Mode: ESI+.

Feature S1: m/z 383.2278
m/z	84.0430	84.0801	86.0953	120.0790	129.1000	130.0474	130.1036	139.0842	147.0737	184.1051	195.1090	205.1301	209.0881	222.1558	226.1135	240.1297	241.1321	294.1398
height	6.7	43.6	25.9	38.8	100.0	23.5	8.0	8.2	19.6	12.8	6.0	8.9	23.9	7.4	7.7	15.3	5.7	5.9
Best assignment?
Tentative composition C18H31N4O5+. A better scan would help confirm this. Observed at 130 s.

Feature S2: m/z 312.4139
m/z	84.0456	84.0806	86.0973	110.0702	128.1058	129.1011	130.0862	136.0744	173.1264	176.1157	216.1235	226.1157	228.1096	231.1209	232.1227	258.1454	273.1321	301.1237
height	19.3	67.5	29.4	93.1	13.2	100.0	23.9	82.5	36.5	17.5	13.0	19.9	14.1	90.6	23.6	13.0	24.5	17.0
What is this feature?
Small ions: 86.0973 C5H12N+, 84.0806 C5H10N+. Possible markers: 86.0973 (leucine or isoleucine immonium), 84.0806 (lysine or pipecolate immonium). Observed at 92 s.

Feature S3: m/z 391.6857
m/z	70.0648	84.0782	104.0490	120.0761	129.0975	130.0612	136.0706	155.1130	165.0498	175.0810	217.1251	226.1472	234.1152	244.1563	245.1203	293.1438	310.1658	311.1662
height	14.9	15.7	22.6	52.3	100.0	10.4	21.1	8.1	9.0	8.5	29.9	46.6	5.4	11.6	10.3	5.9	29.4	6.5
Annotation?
Small ions: 104.0490 C7H6N+, 70.0648 C4H8N+. Observed at 196 s.

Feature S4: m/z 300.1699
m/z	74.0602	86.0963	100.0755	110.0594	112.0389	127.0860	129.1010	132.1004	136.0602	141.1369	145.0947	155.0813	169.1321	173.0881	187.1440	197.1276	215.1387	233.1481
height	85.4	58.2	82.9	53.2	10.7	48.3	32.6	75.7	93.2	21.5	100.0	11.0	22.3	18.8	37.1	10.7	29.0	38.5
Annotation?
Small ions: 112.0389 C5H6NO2+, 86.0963 C5H12N+, 74.0602 C3H8NO+. Possible markers: 86.0963 (leucine or isoleucine immonium). Observed at 66 s.

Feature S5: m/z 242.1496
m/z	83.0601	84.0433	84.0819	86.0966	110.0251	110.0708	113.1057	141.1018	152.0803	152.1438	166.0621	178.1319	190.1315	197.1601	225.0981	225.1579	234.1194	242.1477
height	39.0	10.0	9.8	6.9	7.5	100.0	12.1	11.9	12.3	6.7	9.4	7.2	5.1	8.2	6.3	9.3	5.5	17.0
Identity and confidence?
Likely formula C11H19N3O3 ([M+H]+, ion C11H20N3O3+). Observed at 38 s.
Peak assignments: 242.1477 C11H20N3O3+ (precursor) | 152.1438 C10H18N+ loss of CH2N2O3 | 141.1018 C7H13N2O+ | 110.0708 C5H8N3+ | 86.0966 C5H12N+ | 83.0601 C4H7N2+

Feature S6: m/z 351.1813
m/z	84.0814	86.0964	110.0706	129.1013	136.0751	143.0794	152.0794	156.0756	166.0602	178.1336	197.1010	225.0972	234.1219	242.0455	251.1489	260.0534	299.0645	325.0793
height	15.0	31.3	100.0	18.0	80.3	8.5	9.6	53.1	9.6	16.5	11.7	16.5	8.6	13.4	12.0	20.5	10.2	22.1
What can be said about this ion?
Small ions: 110.0706 C5H8N3+, 86.0964 C5H12N+, 84.0814 C5H10N+. Possible markers: 110.0706 (histidine immonium), 86.0964 (leucine or isoleucine immonium). Observed at 69 s.

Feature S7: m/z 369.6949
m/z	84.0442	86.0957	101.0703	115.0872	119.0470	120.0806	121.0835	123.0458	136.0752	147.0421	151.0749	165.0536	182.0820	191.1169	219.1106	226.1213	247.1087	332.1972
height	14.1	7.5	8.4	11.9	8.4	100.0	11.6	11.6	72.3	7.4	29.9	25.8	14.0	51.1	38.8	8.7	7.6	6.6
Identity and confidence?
Small ions: 115.0872 C5H11N2O+, 101.0703 C4H9N2O+, 86.0957 C5H12N+, 84.0442 C4H6NO+. Observed at 217 s.

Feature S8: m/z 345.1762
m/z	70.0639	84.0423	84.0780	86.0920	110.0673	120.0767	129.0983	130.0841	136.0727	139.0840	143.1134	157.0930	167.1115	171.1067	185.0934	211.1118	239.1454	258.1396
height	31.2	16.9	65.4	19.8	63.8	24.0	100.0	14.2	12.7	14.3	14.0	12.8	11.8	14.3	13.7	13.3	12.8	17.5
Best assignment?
Unknown. Observed at 163 s.

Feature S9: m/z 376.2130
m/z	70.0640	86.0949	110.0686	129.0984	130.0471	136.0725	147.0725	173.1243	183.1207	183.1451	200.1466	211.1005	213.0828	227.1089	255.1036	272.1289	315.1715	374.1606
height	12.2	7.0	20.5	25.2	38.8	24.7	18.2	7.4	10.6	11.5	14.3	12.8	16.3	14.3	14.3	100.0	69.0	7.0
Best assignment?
Tentative composition C21H30NO5+. Some main peaks are unassigned, so the spectrum may be mixed. Observed at 147 s.

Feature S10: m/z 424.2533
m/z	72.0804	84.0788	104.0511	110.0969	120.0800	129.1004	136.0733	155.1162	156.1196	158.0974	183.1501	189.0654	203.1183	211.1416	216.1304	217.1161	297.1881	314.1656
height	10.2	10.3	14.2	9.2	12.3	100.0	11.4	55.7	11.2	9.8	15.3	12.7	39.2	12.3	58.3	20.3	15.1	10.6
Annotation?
Small ions: 110.0969 C7H12N+, 72.0804 C4H10N+. Observed at 108 s.

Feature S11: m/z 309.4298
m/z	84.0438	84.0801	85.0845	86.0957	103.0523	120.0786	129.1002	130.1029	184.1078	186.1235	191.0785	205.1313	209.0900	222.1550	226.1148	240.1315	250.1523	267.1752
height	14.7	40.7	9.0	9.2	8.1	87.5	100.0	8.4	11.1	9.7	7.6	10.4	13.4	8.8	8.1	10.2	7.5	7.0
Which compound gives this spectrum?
Small ions: 86.0957 C5H12N+, 84.0801 C5H10N+, 84.0438 C4H6NO+. Possible markers: 84.0801 (lysine or pipecolate immonium). Observed at 134 s.

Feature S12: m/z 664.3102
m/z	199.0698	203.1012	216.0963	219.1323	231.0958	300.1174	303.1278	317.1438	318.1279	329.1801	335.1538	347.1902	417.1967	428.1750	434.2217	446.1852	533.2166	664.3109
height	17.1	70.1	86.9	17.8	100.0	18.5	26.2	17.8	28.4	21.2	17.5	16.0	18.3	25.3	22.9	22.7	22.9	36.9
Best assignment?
Unknown. Observed at 70 s.

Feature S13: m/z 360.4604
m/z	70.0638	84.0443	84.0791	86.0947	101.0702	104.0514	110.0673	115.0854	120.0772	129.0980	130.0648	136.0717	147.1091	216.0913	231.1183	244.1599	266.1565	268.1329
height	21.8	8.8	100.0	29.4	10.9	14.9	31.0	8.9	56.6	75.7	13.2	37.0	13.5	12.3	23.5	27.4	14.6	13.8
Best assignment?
Small ions: 130.0648 C9H8N+, 101.0702 C4H9N2O+, 84.0443 C4H6NO+. Observed at 155 s.

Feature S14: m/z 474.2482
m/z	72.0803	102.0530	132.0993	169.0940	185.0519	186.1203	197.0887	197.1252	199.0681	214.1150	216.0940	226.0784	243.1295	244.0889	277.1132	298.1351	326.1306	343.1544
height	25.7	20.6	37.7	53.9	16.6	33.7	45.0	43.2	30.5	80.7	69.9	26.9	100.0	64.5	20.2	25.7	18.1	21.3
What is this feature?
Small ions: 72.0803 C4H10N+. Observed at 135 s.

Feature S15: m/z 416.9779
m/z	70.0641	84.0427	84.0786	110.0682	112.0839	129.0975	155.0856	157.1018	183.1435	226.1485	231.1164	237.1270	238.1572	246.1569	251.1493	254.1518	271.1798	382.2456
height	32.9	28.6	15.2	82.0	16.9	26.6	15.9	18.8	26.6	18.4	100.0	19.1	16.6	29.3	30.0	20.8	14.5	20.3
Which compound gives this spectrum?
Small ions: 157.1018 C12H13+, 155.0856 C12H11+. Observed at 157 s.

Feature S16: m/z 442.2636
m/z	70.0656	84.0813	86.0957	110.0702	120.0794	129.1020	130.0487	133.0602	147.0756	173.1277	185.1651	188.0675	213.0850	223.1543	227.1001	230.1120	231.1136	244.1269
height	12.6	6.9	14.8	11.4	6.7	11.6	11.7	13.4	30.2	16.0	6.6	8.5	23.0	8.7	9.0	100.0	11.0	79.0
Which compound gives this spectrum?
Small ions: 147.0756 C5H11N2O3+, 86.0957 C5H12N+, 84.0813 C5H10N+, 70.0656 C4H8N+. Observed at 58 s.

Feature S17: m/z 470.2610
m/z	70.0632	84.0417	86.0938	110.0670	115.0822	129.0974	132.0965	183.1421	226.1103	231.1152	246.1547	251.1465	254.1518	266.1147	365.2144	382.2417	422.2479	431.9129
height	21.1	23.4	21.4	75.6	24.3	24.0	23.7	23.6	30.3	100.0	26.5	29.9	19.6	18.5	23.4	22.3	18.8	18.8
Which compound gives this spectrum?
Tentative composition C21H36N5O7+. This spectrum alone may not be enough to confirm it. Observed at 169 s.

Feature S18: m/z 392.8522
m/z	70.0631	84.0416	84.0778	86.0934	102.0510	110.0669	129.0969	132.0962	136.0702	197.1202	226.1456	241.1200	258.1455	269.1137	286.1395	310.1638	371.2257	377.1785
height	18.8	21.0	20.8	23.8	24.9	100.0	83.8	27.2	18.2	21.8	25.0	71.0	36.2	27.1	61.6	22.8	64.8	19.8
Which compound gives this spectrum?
No annotation. Observed at 172 s.

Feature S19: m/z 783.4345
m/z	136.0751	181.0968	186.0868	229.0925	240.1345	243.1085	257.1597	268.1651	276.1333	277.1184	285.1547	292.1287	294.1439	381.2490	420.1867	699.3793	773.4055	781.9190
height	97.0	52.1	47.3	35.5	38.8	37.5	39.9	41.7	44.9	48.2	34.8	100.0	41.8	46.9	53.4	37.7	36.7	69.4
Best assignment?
Unknown. Observed at 206 s.

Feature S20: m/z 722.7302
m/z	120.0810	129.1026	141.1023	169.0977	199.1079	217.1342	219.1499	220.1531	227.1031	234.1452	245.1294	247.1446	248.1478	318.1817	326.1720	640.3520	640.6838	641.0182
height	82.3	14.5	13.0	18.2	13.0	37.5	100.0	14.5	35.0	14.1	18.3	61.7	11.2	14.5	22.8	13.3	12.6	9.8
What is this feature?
Unknown. Observed at 222 s.

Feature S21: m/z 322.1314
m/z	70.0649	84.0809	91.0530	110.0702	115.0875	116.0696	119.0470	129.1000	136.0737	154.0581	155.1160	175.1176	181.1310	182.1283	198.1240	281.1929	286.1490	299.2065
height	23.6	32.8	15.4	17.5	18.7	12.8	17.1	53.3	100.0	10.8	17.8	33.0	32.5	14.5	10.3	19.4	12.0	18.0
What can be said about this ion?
Small ions: 115.0875 C5H11N2O+, 84.0809 C5H10N+, 70.0649 C4H8N+. Possible markers: 84.0809 (lysine or pipecolate immonium), 70.0649 (proline immonium). Observed at 96 s.

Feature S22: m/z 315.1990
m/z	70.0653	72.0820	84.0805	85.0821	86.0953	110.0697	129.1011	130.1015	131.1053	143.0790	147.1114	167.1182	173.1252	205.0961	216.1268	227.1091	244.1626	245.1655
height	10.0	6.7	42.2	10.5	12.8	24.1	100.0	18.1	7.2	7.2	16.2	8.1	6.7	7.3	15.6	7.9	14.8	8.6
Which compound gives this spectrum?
Small ions: 84.0805 C5H10N+, 70.0653 C4H8N+. Possible markers: 84.0805 (lysine or pipecolate immonium). Observed at 116 s.

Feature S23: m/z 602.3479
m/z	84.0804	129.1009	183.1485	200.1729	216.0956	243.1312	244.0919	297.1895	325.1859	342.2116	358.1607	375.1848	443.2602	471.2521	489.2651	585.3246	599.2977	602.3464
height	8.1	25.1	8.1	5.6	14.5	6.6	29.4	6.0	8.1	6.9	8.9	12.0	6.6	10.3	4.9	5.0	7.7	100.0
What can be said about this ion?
Small ions: 84.0804 C5H10N+. Possible markers: 84.0804 (lysine or pipecolate immonium). Observed at 75 s.

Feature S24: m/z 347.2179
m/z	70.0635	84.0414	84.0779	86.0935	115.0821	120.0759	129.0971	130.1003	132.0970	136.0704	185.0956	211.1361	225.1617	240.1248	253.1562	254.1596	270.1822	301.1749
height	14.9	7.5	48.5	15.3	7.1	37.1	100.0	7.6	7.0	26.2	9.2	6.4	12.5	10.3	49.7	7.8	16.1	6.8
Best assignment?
Tentative composition C16H31N2O6+. Some main peaks are unassigned, so the spectrum may be mixed. Observed at 182 s.

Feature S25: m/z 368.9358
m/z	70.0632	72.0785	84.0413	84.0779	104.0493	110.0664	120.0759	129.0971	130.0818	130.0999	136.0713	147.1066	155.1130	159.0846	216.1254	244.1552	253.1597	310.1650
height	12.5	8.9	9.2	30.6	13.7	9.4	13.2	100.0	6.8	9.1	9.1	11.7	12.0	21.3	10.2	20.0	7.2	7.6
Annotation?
Small ions: 104.0493 C7H6N+. Observed at 168 s.

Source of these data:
Organism or sample type: Mus musculus
Instrument: impact
Preparation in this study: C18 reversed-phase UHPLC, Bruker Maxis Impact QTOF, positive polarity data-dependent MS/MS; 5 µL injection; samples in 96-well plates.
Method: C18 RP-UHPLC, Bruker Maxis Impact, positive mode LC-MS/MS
